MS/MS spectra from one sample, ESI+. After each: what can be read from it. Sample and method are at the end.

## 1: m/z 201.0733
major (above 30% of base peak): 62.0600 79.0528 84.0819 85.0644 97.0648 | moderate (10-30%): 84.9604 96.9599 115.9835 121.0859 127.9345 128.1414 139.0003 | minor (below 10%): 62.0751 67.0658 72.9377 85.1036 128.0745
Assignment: By mass alone: 121.0859 C5H13O3+, 62.0600 C2H8NO+. Retention 6.5 min.

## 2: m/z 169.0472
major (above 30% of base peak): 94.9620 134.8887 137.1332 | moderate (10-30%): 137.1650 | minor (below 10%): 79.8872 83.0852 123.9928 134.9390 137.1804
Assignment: Unassigned. Retention 6.4 min.

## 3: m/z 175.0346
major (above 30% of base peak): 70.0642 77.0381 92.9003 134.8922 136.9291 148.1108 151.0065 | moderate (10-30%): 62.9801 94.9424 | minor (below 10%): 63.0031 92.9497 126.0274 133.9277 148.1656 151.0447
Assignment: By mass alone: 77.0381 C6H5+. Retention 7.0 min.

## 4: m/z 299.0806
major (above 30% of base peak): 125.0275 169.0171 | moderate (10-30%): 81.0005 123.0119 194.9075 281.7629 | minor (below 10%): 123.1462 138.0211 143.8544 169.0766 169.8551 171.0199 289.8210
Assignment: Formula candidates: C11H15N4O4S+, score 0.32. Retention 7.0 min.

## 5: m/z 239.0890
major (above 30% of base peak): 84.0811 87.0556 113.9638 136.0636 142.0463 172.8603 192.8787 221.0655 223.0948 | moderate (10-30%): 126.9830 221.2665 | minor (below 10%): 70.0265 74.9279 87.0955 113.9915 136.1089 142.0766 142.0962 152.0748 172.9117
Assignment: By mass alone: 87.0556 C3H7N2O+, 84.0811 C5H10N+. Retention 6.8 min.

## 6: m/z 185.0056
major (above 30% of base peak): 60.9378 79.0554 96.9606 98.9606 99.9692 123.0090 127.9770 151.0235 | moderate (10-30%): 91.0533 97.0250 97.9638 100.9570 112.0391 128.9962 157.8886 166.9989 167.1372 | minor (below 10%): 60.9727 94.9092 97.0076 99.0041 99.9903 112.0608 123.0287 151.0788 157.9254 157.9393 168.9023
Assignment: Not annotated. Retention 6.6 min.

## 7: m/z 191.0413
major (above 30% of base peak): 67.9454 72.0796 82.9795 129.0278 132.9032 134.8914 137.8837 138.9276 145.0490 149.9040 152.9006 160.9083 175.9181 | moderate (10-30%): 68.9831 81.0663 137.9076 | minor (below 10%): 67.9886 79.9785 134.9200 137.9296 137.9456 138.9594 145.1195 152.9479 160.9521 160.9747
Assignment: Reads as inorganic or metal-containing ion. (p = 0.65). Retention 6.6 min.

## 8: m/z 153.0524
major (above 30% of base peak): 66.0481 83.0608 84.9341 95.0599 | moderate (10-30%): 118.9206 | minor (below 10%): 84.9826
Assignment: By mass alone: 95.0599 C5H7N2+, 83.0608 C4H7N2+. Retention 6.9 min.

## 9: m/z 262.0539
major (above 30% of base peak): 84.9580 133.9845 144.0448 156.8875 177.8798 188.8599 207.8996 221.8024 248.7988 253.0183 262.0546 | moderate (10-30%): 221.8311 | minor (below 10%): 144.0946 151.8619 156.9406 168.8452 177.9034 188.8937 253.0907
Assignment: Reads as inorganic or metal-containing ion. (p = 0.65). Retention 6.8 min.

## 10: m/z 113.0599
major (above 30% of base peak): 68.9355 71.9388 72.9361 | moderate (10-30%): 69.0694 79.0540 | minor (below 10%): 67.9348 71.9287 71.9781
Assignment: Best ion formula, uncertain: C6H9O2+. Some main peaks are unassigned, so the spectrum may be mixed. Retention 7.0 min.

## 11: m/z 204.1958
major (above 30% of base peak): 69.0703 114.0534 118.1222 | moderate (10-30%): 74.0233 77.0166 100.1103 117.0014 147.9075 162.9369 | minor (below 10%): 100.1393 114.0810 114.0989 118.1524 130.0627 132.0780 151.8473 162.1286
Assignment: C11H26NO2+; most likely C11H25NO2 as [M+H]+. No structure assigned. (p = 0.72). Retention 7.0 min.
Assigned peaks: 69.0703 = C5H9+; 118.1222 = C6H16NO+

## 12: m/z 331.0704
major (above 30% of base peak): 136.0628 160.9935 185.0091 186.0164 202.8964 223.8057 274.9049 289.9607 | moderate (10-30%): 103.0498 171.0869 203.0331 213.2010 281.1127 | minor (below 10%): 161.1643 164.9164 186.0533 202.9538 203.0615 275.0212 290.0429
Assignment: By mass alone: 171.0869 C6H11N4O2+, 103.0498 C3H7N2O2+. Retention 6.6 min.

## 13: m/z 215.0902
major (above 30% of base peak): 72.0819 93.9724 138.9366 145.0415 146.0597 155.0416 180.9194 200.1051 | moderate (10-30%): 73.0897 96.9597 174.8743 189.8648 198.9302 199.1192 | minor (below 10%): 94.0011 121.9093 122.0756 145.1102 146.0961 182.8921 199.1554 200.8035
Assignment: Best ion formula, uncertain: C14H15S+. This scan alone may not settle the call. Some main peaks are unassigned, so the spectrum may be mixed. Retention 6.7 min.

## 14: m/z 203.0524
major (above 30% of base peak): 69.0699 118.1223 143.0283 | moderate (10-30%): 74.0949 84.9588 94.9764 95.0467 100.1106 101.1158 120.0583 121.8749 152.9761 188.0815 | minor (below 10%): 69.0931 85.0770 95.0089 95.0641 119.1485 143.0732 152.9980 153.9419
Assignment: No annotation. Retention 6.9 min.

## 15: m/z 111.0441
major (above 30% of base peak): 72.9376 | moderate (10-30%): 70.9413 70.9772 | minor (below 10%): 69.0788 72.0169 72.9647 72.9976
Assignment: C6H7O2+; most likely C6H6O2 as [M+H]+. No structure assigned. Some main peaks are unassigned, so the spectrum may be mixed. Retention 6.5 min.

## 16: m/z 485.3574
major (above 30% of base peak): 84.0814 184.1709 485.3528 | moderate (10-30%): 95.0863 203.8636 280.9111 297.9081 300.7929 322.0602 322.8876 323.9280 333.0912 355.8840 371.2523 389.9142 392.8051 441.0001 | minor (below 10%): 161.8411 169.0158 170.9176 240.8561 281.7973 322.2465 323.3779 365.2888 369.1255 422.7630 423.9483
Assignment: By mass alone: 95.0863 C7H11+, 84.0814 C5H10N+. Retention 7.0 min.

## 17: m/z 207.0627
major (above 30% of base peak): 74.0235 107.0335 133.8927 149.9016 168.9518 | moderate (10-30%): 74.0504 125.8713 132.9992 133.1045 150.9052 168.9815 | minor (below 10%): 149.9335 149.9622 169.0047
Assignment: By mass alone: 107.0335 C3H7O4+, 74.0235 C2H4NO2+. Retention 6.5 min.

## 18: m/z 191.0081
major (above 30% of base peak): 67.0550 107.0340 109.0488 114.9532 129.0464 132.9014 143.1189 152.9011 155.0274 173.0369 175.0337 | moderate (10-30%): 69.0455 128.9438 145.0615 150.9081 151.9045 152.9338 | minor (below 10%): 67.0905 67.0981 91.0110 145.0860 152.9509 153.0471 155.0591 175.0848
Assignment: Unknown. Retention 7.1 min.

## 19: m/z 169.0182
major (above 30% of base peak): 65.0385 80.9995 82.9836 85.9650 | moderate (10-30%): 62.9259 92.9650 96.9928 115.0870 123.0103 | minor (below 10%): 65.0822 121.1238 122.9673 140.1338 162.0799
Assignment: By mass alone: 65.0385 C5H5+. Retention 7.0 min.

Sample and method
Organism: Homo sapiens
Instrument: 6540 Q-TOF LC/MS
Treatment: IL-12/IL-18 plus anti-CD3/CD28
Material: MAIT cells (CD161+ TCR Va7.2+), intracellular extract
Time: 16 h
Data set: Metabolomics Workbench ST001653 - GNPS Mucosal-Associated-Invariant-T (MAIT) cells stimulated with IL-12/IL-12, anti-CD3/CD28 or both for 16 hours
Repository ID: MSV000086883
